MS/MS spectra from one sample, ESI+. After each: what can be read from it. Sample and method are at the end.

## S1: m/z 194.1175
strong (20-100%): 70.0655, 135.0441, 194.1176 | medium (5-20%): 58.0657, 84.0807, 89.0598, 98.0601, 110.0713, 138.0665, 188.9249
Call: Likely formula C11H15NO2 ([M+H]+, ion C11H16NO2+). RT 54 s.
Peak formulas, by exact mass: 58.0657 C3H8N+ loss of C8H8O2; 70.0655 C4H8N+ loss of C7H8O2; 84.0807 C5H10N+ loss of C6H6O2; 98.0601 C5H8NO+ loss of C6H8O; 135.0441 C8H7O2+ loss of C3H9N; 194.1176 precursor

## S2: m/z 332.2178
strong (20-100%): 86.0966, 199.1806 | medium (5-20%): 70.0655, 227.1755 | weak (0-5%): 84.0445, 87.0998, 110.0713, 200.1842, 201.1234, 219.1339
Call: Likely formula C15H29N3O5 ([M+H]+, ion C15H30N3O5+). Likely class: Polypeptides. RT 57 s.
Peak formulas, by exact mass: 70.0655 C4H8N+; 84.0445 C4H6NO+; 86.0966 C5H12N+; 199.1806 C11H23N2O+ loss of C4H7NO4; 227.1755 C12H23N2O2+ loss of C3H7NO3
Chance of each structure for C15H29N3O5 [M+H]+: 0.09 Ile-Ile-Ser, CCC(C)C(N)C(=O)NC(C(=O)NC(CO)C(=O)O)C(C)CC; 0.08 Ile-Leu-Ser, CCC(C)C(N)C(=O)NC(CC(C)C)C(=O)NC(CO)C(=O)O; 0.07 Leu-Ile-Ser, CCC(C)C(NC(=O)C(N)CC(C)C)C(=O)NC(CO)C(=O)O; 0.05 Leu-Leu-Ser, CC(C)CC(N)C(=O)NC(CC(C)C)C(=O)NC(CO)C(=O)O; 0.71 not listed

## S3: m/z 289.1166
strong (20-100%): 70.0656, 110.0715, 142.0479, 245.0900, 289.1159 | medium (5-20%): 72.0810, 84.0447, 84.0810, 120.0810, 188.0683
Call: [M+Na]+ of C13H18N2O4; a weak lead is H-Thr-Phe-OH, CC(O)C(N)C(=O)NC(Cc1ccccc1)C(=O)O or something close to it. RT 57 s.
Peak formulas, by exact mass: 70.0656 C4H8N+; 72.0810 C4H10N+; 84.0447 C4H6NO+; 84.0810 C5H10N+; 120.0810 C8H10N+ loss of C5H8NNaO4; 142.0479 C4H9NNaO3+ loss of C9H9NO; 188.0683 C9H11NNaO2+ loss of C4H7NO2; 245.0900 C11H14N2NaO3+ loss of C2H4O; 289.1159 precursor
Chance of each structure for C13H18N2O4 [M+Na]+: 0.66 H-Thr-Phe-OH, CC(O)C(N)C(=O)NC(Cc1ccccc1)C(=O)O; 0.34 not listed

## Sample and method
Species: Homo sapiens
Instrument: Q Exactive
Preparation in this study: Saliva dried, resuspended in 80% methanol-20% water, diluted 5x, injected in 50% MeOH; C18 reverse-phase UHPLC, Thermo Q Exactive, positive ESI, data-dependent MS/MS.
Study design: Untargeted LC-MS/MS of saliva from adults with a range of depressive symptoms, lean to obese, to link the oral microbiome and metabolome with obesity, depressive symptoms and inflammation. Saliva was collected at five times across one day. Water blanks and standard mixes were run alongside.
Sample metadata: time: 12:00 h; material: saliva; extract: 80% methanol
Project: SEED - Saliva Dataset
Keywords: saliva, human, SEED
